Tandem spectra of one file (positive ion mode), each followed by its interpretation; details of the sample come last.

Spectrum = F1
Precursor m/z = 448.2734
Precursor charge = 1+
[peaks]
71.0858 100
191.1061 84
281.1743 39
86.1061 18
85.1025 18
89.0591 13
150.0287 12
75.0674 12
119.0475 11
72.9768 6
Fragments with one fitting formula: 89.0591 C4H9O2+, 71.0858 C5H11+. Formula: undetermined. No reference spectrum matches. Elutes at 11.6 min.

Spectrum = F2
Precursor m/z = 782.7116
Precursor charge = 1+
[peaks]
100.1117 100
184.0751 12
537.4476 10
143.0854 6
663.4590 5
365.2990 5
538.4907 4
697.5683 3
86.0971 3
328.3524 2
Fragments with one fitting formula: 143.0854 C11H11+, 100.1117 C6H14N+. Formula: undetermined. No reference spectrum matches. Elutes at 11.8 min.

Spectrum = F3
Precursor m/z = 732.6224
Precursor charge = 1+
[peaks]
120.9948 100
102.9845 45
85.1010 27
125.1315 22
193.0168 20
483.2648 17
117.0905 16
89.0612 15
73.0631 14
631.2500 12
Fragments with one fitting formula: 125.1315 C9H17+, 85.1010 C6H13+. Formula: undetermined. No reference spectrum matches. Elutes at 11.9 min.

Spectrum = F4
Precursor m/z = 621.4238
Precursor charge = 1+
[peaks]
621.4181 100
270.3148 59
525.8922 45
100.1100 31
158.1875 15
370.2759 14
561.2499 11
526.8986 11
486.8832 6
Best ion formula, uncertain: C30H62NaO11+. Another ion of the same compound would help confirm this. Some main peaks are unassigned, so the spectrum may be mixed. Elutes at 11.9 min.

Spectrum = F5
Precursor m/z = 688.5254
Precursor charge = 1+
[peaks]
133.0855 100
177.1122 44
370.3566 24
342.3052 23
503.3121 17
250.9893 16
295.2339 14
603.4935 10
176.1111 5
C34H74NO12+; most likely C34H70O12 as [M+NH4]+. No structure assigned. Elutes at 12.1 min.
Peaks:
  370.3566 C27H46+•
  177.1122 C8H17O4+
  133.0855 C6H13O3+
Possible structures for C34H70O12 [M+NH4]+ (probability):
  CCCCCCCCCCCCOCCOCCOCCOCCOCCOCCOCCOCCOCCOCCOCCO, p=43%
  CCCCCCCCCOCCOCCOCCOCCOCCOCCOCCOCCOCCOCCOCCOCCC, p=12%
  CCCCCCCCOCCOCCOCCOCCOCCOCCOCCOCCOCCOCCOCCOCCCC, p=6%
  something else, p=39%

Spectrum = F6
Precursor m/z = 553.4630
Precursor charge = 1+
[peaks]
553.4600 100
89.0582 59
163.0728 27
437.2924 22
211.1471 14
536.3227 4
Best ion formula, uncertain: C35H62NaO3+. Another ion of the same compound would help confirm this. Elutes at 12.3 min.

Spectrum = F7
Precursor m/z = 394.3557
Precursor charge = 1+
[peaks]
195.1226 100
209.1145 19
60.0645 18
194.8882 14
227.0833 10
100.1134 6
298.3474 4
Best ion formula, uncertain: C21H48NO5+. Elutes at 13.0 min.
Peaks:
  298.3474 C20H44N+
  195.1226 C8H19O5+
Possible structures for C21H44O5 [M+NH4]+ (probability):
  2-[2-[2-(2-tridecoxyethoxy)ethoxy]ethoxy]ethanol, CCCCCCCCCCCCCOCCOCCOCCOCCO, p=43%
  something else, p=57%

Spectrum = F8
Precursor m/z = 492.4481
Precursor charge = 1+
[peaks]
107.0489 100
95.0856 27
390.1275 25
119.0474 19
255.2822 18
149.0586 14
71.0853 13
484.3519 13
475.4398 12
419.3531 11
Fragments with one fitting formula: 95.0856 C7H11+, 71.0853 C5H11+. Formula candidates: C31H58NO3+ 0.13. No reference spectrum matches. Elutes at 13.0 min.

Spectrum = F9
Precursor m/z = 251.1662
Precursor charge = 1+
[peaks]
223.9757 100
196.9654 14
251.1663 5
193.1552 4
Best ion formula, uncertain: C15H23O3+. Possibly formed in the source. Some main peaks are unassigned, so the spectrum may be mixed. Elutes at 13.1 min.

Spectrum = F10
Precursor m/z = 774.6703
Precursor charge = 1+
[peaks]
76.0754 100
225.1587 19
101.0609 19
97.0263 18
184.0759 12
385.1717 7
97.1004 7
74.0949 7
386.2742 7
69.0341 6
Fragments with one fitting formula: 97.1004 C7H13+, 76.0754 C3H10NO+, 69.0341 C4H5O+. Formula: undetermined. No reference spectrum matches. Elutes at 13.3 min.

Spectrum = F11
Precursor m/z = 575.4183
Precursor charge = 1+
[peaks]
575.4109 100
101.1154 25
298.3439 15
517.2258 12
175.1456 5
Best ion formula, uncertain: C29H60NaO9+. Another ion of the same compound would help confirm this. Elutes at 13.4 min.

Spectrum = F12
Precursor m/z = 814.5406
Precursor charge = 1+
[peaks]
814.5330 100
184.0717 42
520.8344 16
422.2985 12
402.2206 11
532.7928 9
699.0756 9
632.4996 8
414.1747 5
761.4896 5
Best ion formula, uncertain: C45H78NNaO8P+. Another ion of the same compound would help confirm this. Elutes at 13.6 min.
Peaks:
  814.5330 C45H78NNaO8P+ (precursor)
  184.0717 C9H12O4+•

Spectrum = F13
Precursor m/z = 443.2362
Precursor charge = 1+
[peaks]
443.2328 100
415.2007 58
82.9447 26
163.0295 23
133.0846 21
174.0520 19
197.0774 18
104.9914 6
Best ion formula, uncertain: C28H31N2O3+. Elutes at 13.6 min.

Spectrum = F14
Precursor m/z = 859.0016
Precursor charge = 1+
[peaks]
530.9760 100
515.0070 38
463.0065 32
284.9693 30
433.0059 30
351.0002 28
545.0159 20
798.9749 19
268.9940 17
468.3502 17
Likely salt cluster ion: C18H30O22PNa10+. This scan alone may not settle the call. Elutes at 13.9 min.

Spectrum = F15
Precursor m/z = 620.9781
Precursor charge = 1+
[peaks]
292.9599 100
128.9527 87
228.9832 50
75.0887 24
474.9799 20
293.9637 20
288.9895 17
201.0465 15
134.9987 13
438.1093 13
Reads as inorganic or metal-containing ion. This scan alone may not settle the call. Elutes at 13.9 min.

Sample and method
Mass spectrometer: 6560 Q-TOF LC/MS
Preparation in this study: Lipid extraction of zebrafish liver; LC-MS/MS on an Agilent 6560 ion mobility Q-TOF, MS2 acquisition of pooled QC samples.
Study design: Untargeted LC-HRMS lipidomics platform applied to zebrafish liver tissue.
Run type: pooled QC
Dataset: Lipidomics of zebrafish liver tissues
Keywords: lipidomics
